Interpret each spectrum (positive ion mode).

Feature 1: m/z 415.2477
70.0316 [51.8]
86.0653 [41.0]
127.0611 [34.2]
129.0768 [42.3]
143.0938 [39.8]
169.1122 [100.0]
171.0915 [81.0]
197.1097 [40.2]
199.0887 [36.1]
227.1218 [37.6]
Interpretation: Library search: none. No confident formula. Fragments with one fitting formula: 171.0915 C11H11N2+. Elutes at 2.0 min.

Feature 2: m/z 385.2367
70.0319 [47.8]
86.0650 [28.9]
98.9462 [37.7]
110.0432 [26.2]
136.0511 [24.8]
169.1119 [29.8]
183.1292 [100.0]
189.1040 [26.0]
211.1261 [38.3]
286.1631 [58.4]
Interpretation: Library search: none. No confident formula. Elutes at 2.0 min.

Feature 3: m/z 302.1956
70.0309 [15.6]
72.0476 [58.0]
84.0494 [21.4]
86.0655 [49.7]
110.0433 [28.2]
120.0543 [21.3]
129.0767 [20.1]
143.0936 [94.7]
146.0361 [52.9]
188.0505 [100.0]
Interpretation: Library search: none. No confident formula. Elutes at 2.0 min.

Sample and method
Sample origin: Paenibacillus
Instrument: impact HD
Preparation in this study: Culture extracts by C18 SPE eluted with methanol; UltiMate 3000 UPLC, Kinetex C18 column (50x2.1 mm), Bruker maXis Impact Q-TOF, ESI positive mode.
Sample: medium: Nutrient Broth; time: 48 h; material: bacterial culture extract
Dataset: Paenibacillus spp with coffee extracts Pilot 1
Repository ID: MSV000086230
